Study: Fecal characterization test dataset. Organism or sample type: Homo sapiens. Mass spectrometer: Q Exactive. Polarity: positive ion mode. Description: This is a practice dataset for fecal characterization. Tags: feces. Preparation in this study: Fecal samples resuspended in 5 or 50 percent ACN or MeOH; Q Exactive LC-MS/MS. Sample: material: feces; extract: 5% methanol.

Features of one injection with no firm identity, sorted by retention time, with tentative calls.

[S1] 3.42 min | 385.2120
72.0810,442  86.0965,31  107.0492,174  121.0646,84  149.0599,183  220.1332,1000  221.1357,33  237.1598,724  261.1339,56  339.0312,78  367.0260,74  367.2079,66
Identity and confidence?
Ranked ion formulas (unconfirmed): C22H29N2O4+ (score 0.62, explains 71%). Top candidate: [M+H]+ of C22H28N2O4. Assuming C22H29N2O4+: peaks explained: 237.1598 C13H21N2O2+, 220.1332 C13H18NO2+, 149.0599 C9H9O2+, 121.0646 C8H9O+, 107.0492 C7H7O+, 72.0810 C4H10N+.

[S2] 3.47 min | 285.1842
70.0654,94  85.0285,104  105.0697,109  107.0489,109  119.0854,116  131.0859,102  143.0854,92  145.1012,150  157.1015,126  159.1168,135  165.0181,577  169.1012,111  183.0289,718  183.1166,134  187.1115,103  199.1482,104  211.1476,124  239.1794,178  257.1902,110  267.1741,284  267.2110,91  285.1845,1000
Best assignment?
Mass differences fit H2O to 267.1741, CO to 257.1902, CH2O2 to 239.1794. By mass alone: 169.1012 C13H13+, 159.1168 C12H15+, 157.1015 C12H13+, 145.1012 C11H13+, 143.0854 C11H11+, 131.0859 C10H11+, 119.0854 C9H11+, 107.0489 C7H7O+, 105.0697 C8H9+, 85.0285 C4H5O2+, 70.0654 C4H8N+.

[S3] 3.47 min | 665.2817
63.9147,87  86.0964,318[C5H12N+]  116.0705,365[C5H10NO2+]  120.0807,94[C8H10N+]  122.0597,109[C7H8NO+]  124.0761,112[C7H10NO+]  140.0704,334[C7H10NO2+]  144.0804,96[C10H10N+]  174.0548,128[C10H8NO2+]  204.0655,402[C11H10NO3+]  206.0812,137[C11H12NO3+]  226.1075,115[C11H16NO4+]  229.1539,130[C11H21N2O3+]  259.1074,395[C14H15N2O3+]  278.1013,465[C14H16NO5+]  296.1128,1000[C14H18NO6+]  301.1175,825[C16H17N2O4+]  319.1279,938[C16H19N2O5+]  373.1764,91[C20H25N2O5+]  401.1686,88  409.1947,113[C32H25+]  474.1637,100[C23H26N2O9+•]
Identity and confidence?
Ion C34H41N4O10+, likely [M+H]+ of C34H40N4O10; structure open. This scan alone may not settle the call. Estimated probability 0.74.

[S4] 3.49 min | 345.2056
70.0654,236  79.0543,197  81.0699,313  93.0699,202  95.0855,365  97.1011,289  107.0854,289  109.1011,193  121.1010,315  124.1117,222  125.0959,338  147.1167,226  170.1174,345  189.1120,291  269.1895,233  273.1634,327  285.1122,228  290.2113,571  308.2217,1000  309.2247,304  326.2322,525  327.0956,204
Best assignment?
By mass alone: 170.1174 C9H16NO2+, 147.1167 C11H15+, 125.0959 C8H13O+, 124.1117 C8H14N+, 121.1010 C9H13+, 109.1011 C8H13+, 107.0854 C8H11+, 97.1011 C7H13+, 95.0855 C7H11+, 93.0699 C7H9+, 81.0699 C6H9+, 79.0543 C6H7+, 70.0654 C4H8N+. Often a marker: 70.0654 (proline immonium); isomers are possible.

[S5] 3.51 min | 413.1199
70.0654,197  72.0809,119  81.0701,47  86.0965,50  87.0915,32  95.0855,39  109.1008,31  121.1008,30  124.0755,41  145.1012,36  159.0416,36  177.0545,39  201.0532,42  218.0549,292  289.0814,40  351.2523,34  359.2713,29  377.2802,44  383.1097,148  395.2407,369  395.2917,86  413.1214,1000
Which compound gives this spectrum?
Mass differences fit CH2O to 383.1097. By mass alone: 145.1012 C11H13+, 124.0755 C7H10NO+, 121.1008 C9H13+, 109.1008 C8H13+, 95.0855 C7H11+, 87.0915 C4H11N2+, 86.0965 C5H12N+, 81.0701 C6H9+, 72.0809 C4H10N+, 70.0654 C4H8N+. Often a marker: 70.0654 (proline immonium); isomers are possible.

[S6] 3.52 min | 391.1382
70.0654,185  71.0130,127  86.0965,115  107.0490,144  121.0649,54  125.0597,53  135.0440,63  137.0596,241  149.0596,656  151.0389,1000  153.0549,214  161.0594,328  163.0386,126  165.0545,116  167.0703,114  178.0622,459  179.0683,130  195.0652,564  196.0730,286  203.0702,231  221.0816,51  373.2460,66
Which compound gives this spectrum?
By mass alone: 153.0549 C8H9O3+, 125.0597 C7H9O2+, 121.0649 C8H9O+, 107.0490 C7H7O+, 86.0965 C5H12N+, 71.0130 C3H3O2+, 70.0654 C4H8N+. Often a marker: 70.0654 (proline immonium); isomers are possible.

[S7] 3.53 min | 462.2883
56.0499,127[C3H6N+]  67.0544,46[C5H7+]  81.0701,32  86.0964,56[C5H12N+]  97.1009,45[C7H13+]  102.0550,106[C4H8NO2+]  104.0528,479[C4H10NS+]  107.0855,50[C8H11+]  125.0961,61[C8H13O+]  133.0318,538[C5H9O2S+]  135.1167,75[C10H15+]  150.0583,1000[C5H12NO2S+]  181.1222,46[C11H17O2+]  462.2951,62
Annotation?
Best ion formula, uncertain: C23H44NO6S+. Estimated probability 0.72.

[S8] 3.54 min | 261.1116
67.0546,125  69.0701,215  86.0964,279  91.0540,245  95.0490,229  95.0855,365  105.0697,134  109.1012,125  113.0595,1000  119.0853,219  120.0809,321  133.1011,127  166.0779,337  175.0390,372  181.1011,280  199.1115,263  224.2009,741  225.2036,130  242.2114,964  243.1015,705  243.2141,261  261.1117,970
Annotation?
Mass differences fit H2O to 243.1015. By mass alone: 133.1011 C10H13+, 120.0809 C8H10N+, 119.0853 C9H11+, 113.0595 C6H9O2+, 109.1012 C8H13+, 105.0697 C8H9+, 95.0855 C7H11+, 95.0490 C6H7O+, 91.0540 C7H7+, 86.0964 C5H12N+, 69.0701 C5H9+, 67.0546 C5H7+. Often a marker: 120.0809 (phenylalanine immonium), 91.0540 (benzyl or tropylium), 86.0964 (leucine or isoleucine immonium); isomers are possible.

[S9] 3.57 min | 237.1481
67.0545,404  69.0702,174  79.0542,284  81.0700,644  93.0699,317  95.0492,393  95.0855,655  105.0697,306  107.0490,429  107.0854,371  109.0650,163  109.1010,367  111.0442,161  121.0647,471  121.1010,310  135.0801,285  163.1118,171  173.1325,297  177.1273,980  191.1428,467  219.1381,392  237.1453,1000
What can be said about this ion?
Mass differences fit H2O to 219.1381, CH2O2 to 191.1428, C2H4O2 to 177.1273, CH2O2 + H2O to 173.1325. By mass alone: 173.1325 C13H17+, 163.1118 C11H15O+, 135.0801 C9H11O+, 121.1010 C9H13+, 121.0647 C8H9O+, 111.0442 C6H7O2+, 109.1010 C8H13+, 109.0650 C7H9O+, 107.0854 C8H11+, 107.0490 C7H7O+, 105.0697 C8H9+, 95.0855 C7H11+, 95.0492 C6H7O+, 93.0699 C7H9+, 81.0700 C6H9+, 79.0542 C6H7+, 69.0702 C5H9+, 67.0545 C5H7+.

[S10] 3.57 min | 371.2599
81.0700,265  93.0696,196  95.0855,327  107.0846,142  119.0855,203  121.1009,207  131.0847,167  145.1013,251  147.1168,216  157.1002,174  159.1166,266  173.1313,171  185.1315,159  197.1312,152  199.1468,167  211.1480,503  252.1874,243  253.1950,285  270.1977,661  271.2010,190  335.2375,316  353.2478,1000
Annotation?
By mass alone: 159.1166 C12H15+, 147.1168 C11H15+, 145.1013 C11H13+, 121.1009 C9H13+, 119.0855 C9H11+, 95.0855 C7H11+, 93.0696 C7H9+, 81.0700 C6H9+.

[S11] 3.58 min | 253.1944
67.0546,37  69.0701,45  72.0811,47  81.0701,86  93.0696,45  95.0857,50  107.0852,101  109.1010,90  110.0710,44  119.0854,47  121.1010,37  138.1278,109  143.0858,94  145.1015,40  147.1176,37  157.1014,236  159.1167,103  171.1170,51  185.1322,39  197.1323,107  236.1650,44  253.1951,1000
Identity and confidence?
Mass differences fit C4H8 to 197.1323, C5H8 to 185.1322. By mass alone: 171.1170 C13H15+, 159.1167 C12H15+, 157.1014 C12H13+, 145.1015 C11H13+, 143.0858 C11H11+, 121.1010 C9H13+, 119.0854 C9H11+, 109.1010 C8H13+, 107.0852 C8H11+, 95.0857 C7H11+, 93.0696 C7H9+, 81.0701 C6H9+, 69.0701 C5H9+, 67.0546 C5H7+.

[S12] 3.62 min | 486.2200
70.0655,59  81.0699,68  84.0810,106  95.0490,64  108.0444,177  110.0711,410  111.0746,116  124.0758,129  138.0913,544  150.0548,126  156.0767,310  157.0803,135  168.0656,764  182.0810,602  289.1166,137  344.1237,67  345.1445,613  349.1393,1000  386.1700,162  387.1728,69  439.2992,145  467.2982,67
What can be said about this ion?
Ranked ion formulas (unconfirmed): C23H33N3NaO7+ (score 0.17, explains 83%). By mass alone: 168.0656 C8H10NO3+, 156.0767 C6H10N3O2+, 138.0913 C8H12NO+, 124.0758 C7H10NO+, 110.0711 C5H8N3+, 108.0444 C6H6NO+, 95.0490 C6H7O+, 84.0810 C5H10N+, 81.0699 C6H9+, 70.0655 C4H8N+. Often a marker: 110.0711 (histidine immonium); isomers are possible.

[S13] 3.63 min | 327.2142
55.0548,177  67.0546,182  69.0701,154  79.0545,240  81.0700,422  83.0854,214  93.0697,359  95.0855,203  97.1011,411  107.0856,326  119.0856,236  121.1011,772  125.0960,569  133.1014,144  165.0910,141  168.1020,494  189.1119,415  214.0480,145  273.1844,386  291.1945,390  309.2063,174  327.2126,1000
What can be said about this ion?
Mass differences fit 2 H2O to 291.1945. By mass alone: 133.1014 C10H13+, 125.0960 C8H13O+, 121.1011 C9H13+, 119.0856 C9H11+, 107.0856 C8H11+, 97.1011 C7H13+, 95.0855 C7H11+, 93.0697 C7H9+, 83.0854 C6H11+, 81.0700 C6H9+, 79.0545 C6H7+, 69.0701 C5H9+, 67.0546 C5H7+, 55.0548 C4H7+.

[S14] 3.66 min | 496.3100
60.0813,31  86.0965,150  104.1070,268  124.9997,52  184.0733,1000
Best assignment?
By mass alone: 104.1070 C5H14NO+, 86.0965 C5H12N+. Often a marker: 104.1070 (choline); isomers are possible.

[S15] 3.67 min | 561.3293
86.0965,101[C5H12N+]  116.0705,146[C5H10NO2+]  192.1017,1000[C11H14NO2+]  229.1537,83[C11H21N2O3+]  305.1851,332[C17H25N2O3+]  333.1809,233[C18H25N2O4+]  561.3347,104[C29H45N4O7+ (precursor)]
What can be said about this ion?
Best ion formula, uncertain: C29H45N4O7+. Estimated probability 0.62.
